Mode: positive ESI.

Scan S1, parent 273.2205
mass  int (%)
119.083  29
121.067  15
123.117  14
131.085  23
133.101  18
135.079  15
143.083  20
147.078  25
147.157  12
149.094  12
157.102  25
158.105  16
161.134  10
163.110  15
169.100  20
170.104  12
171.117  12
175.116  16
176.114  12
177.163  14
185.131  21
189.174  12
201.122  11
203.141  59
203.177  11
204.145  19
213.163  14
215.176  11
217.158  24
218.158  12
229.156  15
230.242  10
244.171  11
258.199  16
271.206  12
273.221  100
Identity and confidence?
Tentative composition C19H29O+. It comes off at 650 s.

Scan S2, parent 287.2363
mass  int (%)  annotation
95.085  7  C7H11+ (C13H20O lost)
107.085  7  C8H11+ (C12H20O lost)
119.085  12  C9H11+ (C11H20O lost)
121.102  8  C9H13+ (C11H18O lost)
131.082  14
133.101  25  C10H13+ (C10H18O lost)
135.118  8  C10H15+ (C10H16O lost)
137.132  7  C10H17+ (C10H14O lost)
143.084  23  C11H11+ (C9H20O lost)
145.101  14  C11H13+ (C9H18O lost)
147.116  22  C11H15+ (C9H16O lost)
149.095  8  C10H13O+ (C10H18 lost)
149.128  9
151.111  8  C10H15O+ (C10H16 lost)
157.101  18  C12H13+ (C8H18O lost)
159.116  20  C12H15+ (C8H16O lost)
161.095  8  C11H13O+ (C9H18 lost)
161.132  18  C12H17+ (C8H14O lost)
163.113  9  C11H15O+ (C9H16 lost)
171.116  17  C13H15+ (C7H16O lost)
173.096  8  C12H13O+ (C8H18 lost)
173.132  13  C13H17+ (C7H14O lost)
175.113  9  C12H15O+ (C8H16 lost)
175.146  13
185.132  9  C14H17+ (C6H14O lost)
186.135  7
187.147  7  C14H19+ (C6H12O lost)
189.125  7
197.131  7
199.146  16
201.126  8  C14H17O+ (C6H14 lost)
213.162  29  C16H21+ (C4H10O lost)
231.174  8  C16H23O+ (C4H8 lost)
269.223  17
285.220  41
287.236  100  C20H31O+ (precursor)
Identity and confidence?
The ion is C20H31O+. (p = 1.00). It comes off at 896 s.

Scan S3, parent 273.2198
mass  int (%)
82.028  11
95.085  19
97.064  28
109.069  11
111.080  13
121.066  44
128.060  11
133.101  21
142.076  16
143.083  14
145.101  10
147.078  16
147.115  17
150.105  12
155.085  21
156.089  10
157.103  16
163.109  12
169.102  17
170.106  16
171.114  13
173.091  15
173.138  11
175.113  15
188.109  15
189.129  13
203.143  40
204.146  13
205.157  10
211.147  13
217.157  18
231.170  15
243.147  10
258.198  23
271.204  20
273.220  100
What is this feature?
Tentative composition C19H29O+. A better scan would help confirm this. It comes off at 891 s.

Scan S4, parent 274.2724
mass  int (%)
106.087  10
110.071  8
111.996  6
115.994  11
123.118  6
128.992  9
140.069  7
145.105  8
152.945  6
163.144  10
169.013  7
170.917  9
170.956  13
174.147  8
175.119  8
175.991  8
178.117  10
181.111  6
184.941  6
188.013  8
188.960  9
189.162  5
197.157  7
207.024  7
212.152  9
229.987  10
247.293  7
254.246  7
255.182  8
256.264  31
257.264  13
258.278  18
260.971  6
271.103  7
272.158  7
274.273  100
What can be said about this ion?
Tentative composition C16H36NO2+. A better scan would help confirm this. It comes off at 598 s.

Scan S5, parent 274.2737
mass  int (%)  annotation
102.091  5  C5H12NO+ (C11H24O lost)
104.068  2
106.084  12
106.109  2
107.086  2
109.105  2
111.101  2
131.954  2
134.063  1
140.142  1  C9H18N+ (C7H18O2 lost)
143.084  2
144.097  3
145.105  2
149.105  2
151.148  2
151.948  2
159.122  2
164.097  3
165.982  2
170.957  2
180.975  2
185.043  2
187.205  2  C12H27O+ (C4H9NO lost)
190.880  2
197.104  2
198.222  2  C13H28N+ (C3H8O2 lost)
212.239  3  C14H30N+ (C2H6O2 lost)
216.081  2
217.078  2
228.239  2
230.246  8  C14H32NO+ (C2H4O lost)
245.153  2
256.263  21  C16H34NO+ (H2O lost)
257.268  4
258.265  2
274.273  100  C16H36NO2+ (precursor)
Identity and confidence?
Tentative composition C16H36NO2+. (p = 0.87). It comes off at 840 s.
Ranked candidates: Palmitic acid, CCCCCCCCCCCCCCCC(=O)O as [M+NH4]+: 0.18; Lauryldiethanolamine, CCCCCCCCCCCCN(CCO)CCO as [M+H]+: 0.05; not listed: 0.77

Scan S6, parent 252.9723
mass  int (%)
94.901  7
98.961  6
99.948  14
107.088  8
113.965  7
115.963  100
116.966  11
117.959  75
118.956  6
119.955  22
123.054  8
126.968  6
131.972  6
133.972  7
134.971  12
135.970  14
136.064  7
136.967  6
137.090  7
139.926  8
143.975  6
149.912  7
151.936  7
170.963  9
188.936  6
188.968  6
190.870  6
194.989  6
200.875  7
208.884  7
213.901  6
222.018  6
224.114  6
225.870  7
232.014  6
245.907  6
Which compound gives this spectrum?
Likely inorganic or metal-containing ion. A better scan would help confirm this. (p = 0.77). It comes off at 716 s.

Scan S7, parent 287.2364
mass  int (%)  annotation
105.068  11  C8H9+ (C12H22O lost)
107.085  12  C8H11+ (C12H20O lost)
119.086  18  C9H11+ (C11H20O lost)
121.102  16  C9H13+ (C11H18O lost)
123.117  14  C9H15+ (C11H16O lost)
131.085  10  C10H11+ (C10H20O lost)
133.100  21  C10H13+ (C10H18O lost)
135.079  15  C9H11O+ (C11H20 lost)
135.116  17  C10H15+ (C10H16O lost)
142.076  9
143.084  8  C11H11+ (C9H20O lost)
145.100  29  C11H13+ (C9H18O lost)
147.117  17  C11H15+ (C9H16O lost)
149.132  9  C11H17+ (C9H14O lost)
156.092  8
157.100  17  C12H13+ (C8H18O lost)
159.116  17  C12H15+ (C8H16O lost)
161.097  7  C11H13O+ (C9H18 lost)
161.131  14  C12H17+ (C8H14O lost)
169.102  8
171.116  19  C13H15+ (C7H16O lost)
173.133  9  C13H17+ (C7H14O lost)
177.125  7
185.133  13  C14H17+ (C6H14O lost)
197.131  13
199.147  12  C15H19+ (C5H12O lost)
201.163  9  C15H21+ (C5H10O lost)
202.169  7
213.164  23  C16H21+ (C4H10O lost)
217.156  9
227.179  8  C17H23+ (C3H8O lost)
229.193  10  C17H25+ (C3H6O lost)
231.176  11  C16H23O+ (C4H8 lost)
269.226  19  C20H29+ (H2O lost)
285.220  48
287.236  100  C20H31O+ (precursor)
Best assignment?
The ion is C20H31O+. (p = 1.00). It comes off at 656 s.

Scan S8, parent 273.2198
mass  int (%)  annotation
107.086  27  C8H11+ (C11H18O lost)
109.100  15  C8H13+ (C11H16O lost)
115.077  9
119.085  14  C9H11+ (C10H18O lost)
123.114  10
131.084  9
133.099  13
135.115  21  C10H15+ (C9H14O lost)
143.085  11  C11H11+ (C8H18O lost)
147.115  17  C11H15+ (C8H14O lost)
149.076  15
155.082  11
156.093  15
159.117  21  C12H15+ (C7H14O lost)
161.096  11  C11H13O+ (C8H16 lost)
170.110  10
171.116  14  C13H15+ (C6H14O lost)
173.133  15  C13H17+ (C6H12O lost)
177.163  12  C13H21+ (C6H8O lost)
183.123  9
188.118  13
189.162  15  C14H21+ (C5H8O lost)
197.131  16
203.147  12
206.163  9
211.148  10  C16H19+ (C3H10O lost)
215.145  15  C15H19O+ (C4H10 lost)
217.155  12
218.166  15
231.175  34  C16H23O+ (C3H6 lost)
256.265  10
257.184  10
258.205  15
270.821  9
271.208  16
273.221  100  C19H29O+ (precursor)
Which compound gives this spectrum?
Tentative composition C19H29O+. (p = 0.69). It comes off at 649 s.

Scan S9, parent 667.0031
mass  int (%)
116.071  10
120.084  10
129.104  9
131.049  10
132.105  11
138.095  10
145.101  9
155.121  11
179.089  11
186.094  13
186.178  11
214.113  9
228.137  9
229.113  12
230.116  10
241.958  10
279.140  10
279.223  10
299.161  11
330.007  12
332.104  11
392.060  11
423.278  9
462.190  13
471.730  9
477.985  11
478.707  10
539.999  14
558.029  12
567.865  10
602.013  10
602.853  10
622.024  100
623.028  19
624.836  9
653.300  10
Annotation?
Low-mass fragments fit 129.104 C6H13N2O+, 116.071 C5H10NO2+. No confident formula. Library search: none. It comes off at 583 s.

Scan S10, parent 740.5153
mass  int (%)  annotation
106.946  6
109.099  5
111.080  7  C7H11O+
113.094  5
120.967  13  C2H2O4P+
121.104  7
149.134  5  C11H17+
163.932  6
164.007  29  C2H8NNaO4P+
177.158  7
179.180  6  C13H23+
247.245  5  C18H31+
265.250  17
326.222  5
331.702  5
351.252  5
353.289  5
401.889  5
414.203  5  C18H34NNaO6P+
415.219  7  C19H37NaO6P+
427.152  6
441.232  8
455.234  8
577.516  20
578.518  8
599.503  21  C37H68NaO4+ (C2H8NO4P lost)
599.650  5
600.503  8
603.530  100
604.523  8
617.511  5  C37H70NaO5+ (C2H6NO3P lost)
619.525  6
690.742  6
697.470  14  C37H71NaO8P+ (C2H5N lost)
699.477  6
740.512  14  C39H76NNaO8P+ (precursor)
Which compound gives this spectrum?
Tentative composition C39H76NNaO8P+. Another ion of the same compound would help confirm this. (p = 0.58). It comes off at 421 s.

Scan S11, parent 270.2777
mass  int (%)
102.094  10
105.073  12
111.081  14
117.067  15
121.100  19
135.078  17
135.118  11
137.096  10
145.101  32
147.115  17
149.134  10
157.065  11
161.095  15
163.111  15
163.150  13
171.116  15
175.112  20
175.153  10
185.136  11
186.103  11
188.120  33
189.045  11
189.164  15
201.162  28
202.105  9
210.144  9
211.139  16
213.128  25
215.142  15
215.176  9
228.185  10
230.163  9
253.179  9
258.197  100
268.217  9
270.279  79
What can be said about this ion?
No confident formula. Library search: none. It comes off at 421 s.

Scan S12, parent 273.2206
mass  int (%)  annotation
97.064  20  C6H9O+ (C13H20 lost)
105.070  11  C8H9+ (C11H20O lost)
107.084  13  C8H11+ (C11H18O lost)
111.080  12  C7H11O+ (C12H18 lost)
119.084  10  C9H11+ (C10H18O lost)
121.065  8  C8H9O+ (C11H20 lost)
121.099  10
131.085  12  C10H11+ (C9H18O lost)
135.081  20  C9H11O+ (C10H18 lost)
145.102  45  C11H13+ (C8H16O lost)
149.095  26  C10H13O+ (C9H16 lost)
149.133  9  C11H17+ (C8H12O lost)
159.115  15  C12H15+ (C7H14O lost)
161.098  15
161.129  10
163.110  37  C11H15O+ (C8H14 lost)
165.127  12  C11H17O+ (C8H12 lost)
173.134  8  C13H17+ (C6H12O lost)
177.127  17  C12H17O+ (C7H12 lost)
185.129  11
187.148  14  C14H19+ (C5H10O lost)
188.120  13
189.126  14  C13H17O+ (C6H12 lost)
189.163  11  C14H21+ (C5H8O lost)
201.123  10
201.164  40  C15H21+ (C4H8O lost)
202.167  10
203.140  12
215.145  18  C15H19O+ (C4H10 lost)
216.142  20
229.193  12  C17H25+ (C2H4O lost)
255.214  12  C19H27+ (H2O lost)
258.198  60
259.202  21
271.276  9
273.220  100  C19H29O+ (precursor)
Identity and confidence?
Tentative composition C19H29O+. (p = 0.89). It comes off at 661 s.
Ranked candidates for C19H28O [M+H]+: 5a-Androst-3-en-17-one, CC12CCC3C(CCC4C=CCCC43C)C1CCC2=O: 0.24; not listed: 0.76

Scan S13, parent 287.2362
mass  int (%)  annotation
103.052  9
105.071  19  C8H9+ (C12H22O lost)
107.086  16  C8H11+ (C12H20O lost)
109.065  17  C7H9O+ (C13H22 lost)
109.100  24  C8H13+ (C12H18O lost)
117.067  13
119.084  10  C9H11+ (C11H20O lost)
121.064  9  C8H9O+ (C12H22 lost)
121.104  10
123.079  22  C8H11O+ (C12H20 lost)
123.117  13  C9H15+ (C11H16O lost)
131.084  14
133.101  15  C10H13+ (C10H18O lost)
135.080  33  C9H11O+ (C11H20 lost)
135.115  32  C10H15+ (C10H16O lost)
137.094  15
143.083  12
145.100  13  C11H13+ (C9H18O lost)
151.110  20  C10H15O+ (C10H16 lost)
157.102  14  C12H13+ (C8H18O lost)
159.121  10
164.115  11
165.127  21  C11H17O+ (C9H14 lost)
171.116  19  C13H15+ (C7H16O lost)
173.131  21  C13H17+ (C7H14O lost)
177.126  16  C12H17O+ (C8H14 lost)
187.144  11
191.143  10  C13H19O+ (C7H12 lost)
201.163  12  C15H21+ (C5H10O lost)
213.164  26  C16H21+ (C4H10O lost)
217.157  11  C15H21O+ (C5H10 lost)
229.194  16  C17H25+ (C3H6O lost)
231.176  12  C16H23O+ (C4H8 lost)
269.223  12  C20H29+ (H2O lost)
285.220  16
287.236  100  C20H31O+ (precursor)
What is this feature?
Tentative composition C20H31O+. (p = 0.80). It comes off at 423 s.

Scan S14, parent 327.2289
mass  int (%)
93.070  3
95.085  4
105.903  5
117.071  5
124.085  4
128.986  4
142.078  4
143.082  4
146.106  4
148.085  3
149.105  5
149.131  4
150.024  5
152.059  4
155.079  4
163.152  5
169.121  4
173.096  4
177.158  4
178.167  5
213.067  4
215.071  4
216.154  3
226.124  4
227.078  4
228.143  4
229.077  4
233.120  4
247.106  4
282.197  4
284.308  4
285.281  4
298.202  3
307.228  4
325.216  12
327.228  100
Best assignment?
Tentative composition C20H32NaO2+. Another ion of the same compound would help confirm this. It comes off at 875 s.

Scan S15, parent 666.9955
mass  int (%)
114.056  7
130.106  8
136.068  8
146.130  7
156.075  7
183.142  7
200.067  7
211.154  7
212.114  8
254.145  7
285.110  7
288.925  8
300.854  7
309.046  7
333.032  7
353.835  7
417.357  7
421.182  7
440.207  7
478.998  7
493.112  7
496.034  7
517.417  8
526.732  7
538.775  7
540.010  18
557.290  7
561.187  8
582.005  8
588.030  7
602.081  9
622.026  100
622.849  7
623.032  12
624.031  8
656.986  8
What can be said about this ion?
Low-mass fragments fit 146.130 C6H16N3O+, 114.056 C5H8NO2+. No confident formula. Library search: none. It comes off at 514 s.

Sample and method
Instrument: maXis
Study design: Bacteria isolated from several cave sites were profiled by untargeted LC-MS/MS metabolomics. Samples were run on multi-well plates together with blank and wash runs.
Run type: blank
Dataset: Cave Bacteria Metabolic Profiling
